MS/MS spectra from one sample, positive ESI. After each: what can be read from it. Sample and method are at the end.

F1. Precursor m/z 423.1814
293.1157 ... 1.00; 149.0744 ... 0.72 C5H13N2OS+; 405.1695 ... 0.40 C17H29N2O7S+ loss of H2O; 180.0660 ... 0.24 C9H10NO3+; 126.0551 ... 0.17 C6H8NO2+;
102.0373 ... 0.16 C4H8NS+; 131.0643 ... 0.13 C5H11N2S+; 203.0534 ... 0.06 C12H11OS+; 127.0390 ... 0.05 C6H7O3+; 198.0759 ... 0.05 C9H12NO4+;
231.1162 ... 0.05 C10H19N2O2S+ loss of C7H12O6; 256.1136 ... 0.04; 103.0391 ... 0.04; 103.8863 ... 0.04; 132.0482 ... 0.04;
184.0962 ... 0.03; 88.0220 ... 0.03; 98.9638 ... 0.03; 261.0495 ... 0.03; 348.1158 ... 0.03;
192.2014 ... 0.03
Annotation: Ion C17H31N2O8S+, likely [M+H]+ of C17H30N2O8S; structure open. Observed at 2.0 min.
Chance of each structure for C17H30N2O8S [M+H]+: CC(C)(CO)C(O)C(=O)NCCC(=O)NCCSC(=O)CC(O)CCC(=O)O: 11%; CC(O)(CC(=O)O)CC(=O)SCCNC(=O)CCNC(=O)C(O)C(C)(C)CO (in silico): 5%; other: 84%

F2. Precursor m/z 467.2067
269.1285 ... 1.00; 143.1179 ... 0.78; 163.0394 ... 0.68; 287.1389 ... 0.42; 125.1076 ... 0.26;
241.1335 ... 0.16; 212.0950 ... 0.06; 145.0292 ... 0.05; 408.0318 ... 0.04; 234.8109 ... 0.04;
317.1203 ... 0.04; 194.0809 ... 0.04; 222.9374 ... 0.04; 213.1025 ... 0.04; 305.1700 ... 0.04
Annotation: Formula candidates: C19H35N2O9S+, score 0.75. If C19H35N2O9S+: peaks explained: 317.1203 C18H21O3S+, 287.1389 C16H19N2O3+, 269.1285 C16H17N2O2+, 241.1335 C15H17N2O+, 212.0950 C7H18NO4S+, 194.0809 C10H12NO3+, 163.0394 C9H7O3+, 145.0292 C9H5O2+, 143.1179 C7H15N2O+, 125.1076 C7H13N2+. Observed at 2.2 min.

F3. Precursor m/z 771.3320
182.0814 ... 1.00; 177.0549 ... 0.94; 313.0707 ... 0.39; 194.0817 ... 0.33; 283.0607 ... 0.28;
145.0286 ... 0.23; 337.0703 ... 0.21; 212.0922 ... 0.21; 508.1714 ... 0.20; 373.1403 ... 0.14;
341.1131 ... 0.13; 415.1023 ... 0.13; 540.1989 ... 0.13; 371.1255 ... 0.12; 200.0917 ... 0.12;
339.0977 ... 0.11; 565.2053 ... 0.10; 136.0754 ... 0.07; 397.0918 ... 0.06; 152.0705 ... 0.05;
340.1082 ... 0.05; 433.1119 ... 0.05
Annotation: Small ions: 152.0705 C8H10NO2+, 136.0754 C8H10NO+. Observed at 2.8 min.

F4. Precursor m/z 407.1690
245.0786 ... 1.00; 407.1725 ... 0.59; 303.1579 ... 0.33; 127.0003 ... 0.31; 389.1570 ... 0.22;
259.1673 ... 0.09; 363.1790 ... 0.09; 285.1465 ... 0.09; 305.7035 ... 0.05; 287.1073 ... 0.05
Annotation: Losses from the precursor: H2O to 389.1570. Formula candidates: C19H28NaO8+, score 0.51. Top candidate: [M+Na]+ of C19H28O8. If C19H28NaO8+: assigned ions: 389.1570 C19H26NaO7+, 363.1790 C18H28NaO6+, 303.1579 C16H24NaO4+, 285.1465 C16H22NaO3+, 259.1673 C15H24NaO2+, 245.0786 C12H14NaO4+, 127.0003 C3H4NaO4+. Observed at 3.2 min.

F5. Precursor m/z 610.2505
215.1071 ... 1.00 C14H15O2+; 173.0964 ... 0.89 C12H13O+; 233.1177 ... 0.74 C14H17O3+; 187.1120 ... 0.43 C13H15O+; 145.1014 ... 0.38 C11H13+;
121.0650 ... 0.32 C8H9O+; 133.0648 ... 0.23 C9H9O+; 105.0702 ... 0.21 C8H9+; 159.1173 ... 0.19 C12H15+; 205.1227 ... 0.12 C13H17O2+;
169.1018 ... 0.09 C13H13+; 337.1294 ... 0.07 C17H21O7+; 159.0807 ... 0.07 C11H11O+; 355.1404 ... 0.07 C17H23O8+; 197.0958 ... 0.06 C14H13O+;
85.0287 ... 0.06 C4H5O2+; 163.1383 ... 0.05; 97.0649 ... 0.05 C6H9O+; 143.0698 ... 0.05 C7H11O3+; 124.0605 ... 0.05
Annotation: Ion C29H40NO13+, likely [M+NH4]+ of C29H36O13; structure open. Observed at 3.7 min.

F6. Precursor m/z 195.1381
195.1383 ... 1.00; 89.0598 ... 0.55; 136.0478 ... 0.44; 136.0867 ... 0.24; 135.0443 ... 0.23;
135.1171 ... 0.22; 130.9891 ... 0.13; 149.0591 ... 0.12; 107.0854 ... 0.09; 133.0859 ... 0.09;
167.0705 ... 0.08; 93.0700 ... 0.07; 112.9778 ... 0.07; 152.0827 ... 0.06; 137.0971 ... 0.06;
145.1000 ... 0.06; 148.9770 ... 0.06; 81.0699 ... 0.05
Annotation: Ion C12H19O2+, likely [M+H]+ of C12H18O2; structure open. Observed at 4.9 min.

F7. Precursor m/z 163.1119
163.1118 ... 1.00 precursor; 145.1013 ... 0.35 C11H13+ loss of H2O; 123.0794 ... 0.30; 122.0716 ... 0.15; 121.1015 ... 0.15 C9H13+ loss of C2H2O;
107.0857 ... 0.12 C8H11+ loss of C3H4O; 81.0703 ... 0.12 C6H9+ loss of C5H6O; 135.1167 ... 0.11 C10H15+ loss of CO; 90.0606 ... 0.09; 105.0340 ... 0.08 C7H5O+ loss of C4H10;
93.0701 ... 0.07 C7H9+ loss of C4H6O; 136.0871 ... 0.07; 95.0496 ... 0.06 C6H7O+ loss of C5H8
Annotation: Ion C11H15O+, likely [M+H]+ of C11H14O; structure open. Observed at 4.9 min.
Chance of each structure: 3,3a,6-trimethyl-4,6a-dihydropentalen-1-one, CC1=CCC2(C)C(C)=CC(=O)C12 as [M+H]+: 13%; 2-ethenyl-3-[(1R,5S)-5-ethenylcyclopent-2-en-1-yl]oxirane, C=CC1CC=CC1C1OC1C=C as [M+H]+: 11%; Dihydroactinidiolide, CC1(C)CCCC2(C)OC(=O)C=C12 as [M+H-H2O]+: 9%; 3-(2-ethenylcyclopropyl)-2-methylcyclopent-2-en-1-one, C=CC1CC1C1=C(C)C(=O)CC1 as [M+H]+: 5%; other: 62%

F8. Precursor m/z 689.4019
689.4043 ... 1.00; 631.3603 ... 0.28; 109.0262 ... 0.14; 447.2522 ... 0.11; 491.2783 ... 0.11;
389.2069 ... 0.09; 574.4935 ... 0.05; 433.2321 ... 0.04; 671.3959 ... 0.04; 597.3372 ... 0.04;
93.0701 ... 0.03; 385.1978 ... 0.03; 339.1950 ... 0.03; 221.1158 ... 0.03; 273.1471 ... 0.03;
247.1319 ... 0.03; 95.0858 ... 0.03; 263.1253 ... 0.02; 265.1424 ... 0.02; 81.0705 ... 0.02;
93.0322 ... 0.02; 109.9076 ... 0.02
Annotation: Small ions: 95.0858 C7H11+, 93.0701 C7H9+, 81.0705 C6H9+. Observed at 5.0 min.

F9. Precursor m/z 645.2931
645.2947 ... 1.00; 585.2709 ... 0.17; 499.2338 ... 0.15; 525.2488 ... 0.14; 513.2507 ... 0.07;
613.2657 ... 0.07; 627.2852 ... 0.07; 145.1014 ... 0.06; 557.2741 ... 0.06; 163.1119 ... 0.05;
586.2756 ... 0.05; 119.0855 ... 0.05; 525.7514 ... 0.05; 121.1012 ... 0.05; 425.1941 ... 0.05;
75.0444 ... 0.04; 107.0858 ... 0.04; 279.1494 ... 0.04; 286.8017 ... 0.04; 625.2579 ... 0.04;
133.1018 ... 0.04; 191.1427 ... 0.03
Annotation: Losses from the precursor: CH4O to 613.2657, C2H4O2 to 585.2709, C5H8O4 to 513.2507, C6H10O4 to 499.2338. Small ions: 163.1119 C11H15O+, 145.1014 C11H13+, 133.1018 C10H13+, 121.1012 C9H13+, 119.0855 C9H11+, 107.0858 C8H11+, 75.0444 C3H7O2+. Formula candidates: C35H41N4O8+, score 0.32. Observed at 5.2 min.

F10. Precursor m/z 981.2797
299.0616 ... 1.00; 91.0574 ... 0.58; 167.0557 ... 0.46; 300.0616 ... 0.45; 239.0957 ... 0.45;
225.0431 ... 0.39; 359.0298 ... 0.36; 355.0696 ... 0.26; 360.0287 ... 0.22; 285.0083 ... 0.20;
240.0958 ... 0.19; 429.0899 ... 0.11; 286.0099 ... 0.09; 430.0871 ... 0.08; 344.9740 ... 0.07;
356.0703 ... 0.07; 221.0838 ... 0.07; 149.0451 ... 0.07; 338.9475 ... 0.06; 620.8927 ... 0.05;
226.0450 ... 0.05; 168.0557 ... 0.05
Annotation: Likely siloxane background ion. Observed at 6.7 min.

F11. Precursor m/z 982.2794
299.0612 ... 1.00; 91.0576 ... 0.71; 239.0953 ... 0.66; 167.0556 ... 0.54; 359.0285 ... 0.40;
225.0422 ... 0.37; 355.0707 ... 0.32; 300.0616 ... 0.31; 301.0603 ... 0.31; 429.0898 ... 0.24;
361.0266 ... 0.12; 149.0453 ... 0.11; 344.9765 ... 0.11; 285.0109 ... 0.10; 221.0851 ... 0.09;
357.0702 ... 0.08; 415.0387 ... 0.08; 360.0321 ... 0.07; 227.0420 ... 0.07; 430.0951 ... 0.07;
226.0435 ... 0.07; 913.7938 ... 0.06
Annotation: Likely siloxane background ion. Observed at 6.8 min.

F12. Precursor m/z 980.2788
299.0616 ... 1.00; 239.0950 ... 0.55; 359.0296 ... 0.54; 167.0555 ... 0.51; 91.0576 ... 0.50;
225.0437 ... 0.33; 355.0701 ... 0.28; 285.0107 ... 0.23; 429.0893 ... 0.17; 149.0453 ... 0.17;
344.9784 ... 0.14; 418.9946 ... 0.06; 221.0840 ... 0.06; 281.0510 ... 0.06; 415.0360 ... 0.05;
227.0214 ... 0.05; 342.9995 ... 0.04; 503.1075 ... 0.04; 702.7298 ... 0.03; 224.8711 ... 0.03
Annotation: Likely siloxane background ion. Observed at 6.8 min.

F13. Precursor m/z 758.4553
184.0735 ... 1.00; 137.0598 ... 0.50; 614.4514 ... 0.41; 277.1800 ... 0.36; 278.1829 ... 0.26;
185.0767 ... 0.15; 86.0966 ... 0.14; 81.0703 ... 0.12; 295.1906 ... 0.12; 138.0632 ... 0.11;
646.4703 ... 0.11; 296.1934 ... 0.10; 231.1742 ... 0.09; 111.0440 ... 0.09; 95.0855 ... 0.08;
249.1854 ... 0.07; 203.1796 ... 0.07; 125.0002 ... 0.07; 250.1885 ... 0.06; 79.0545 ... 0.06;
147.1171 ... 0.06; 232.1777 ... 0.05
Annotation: Small ions: 147.1171 C11H15+, 111.0440 C6H7O2+, 95.0855 C7H11+, 86.0966 C5H12N+, 81.0703 C6H9+, 79.0545 C6H7+. Observed at 7.0 min.

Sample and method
Organism: Cucumis melo (melon)
Mass spectrometer: Q Exactive
Study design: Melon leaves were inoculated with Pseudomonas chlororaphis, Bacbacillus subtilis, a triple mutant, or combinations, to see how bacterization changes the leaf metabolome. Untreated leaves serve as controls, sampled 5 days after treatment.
This injection: material: leaves; treatment: co-inoculation Pseudomonas chlororaphis 1606 + Bacillus subtilis 3610; time: 5 days
Data set: bacterized leaves
MassIVE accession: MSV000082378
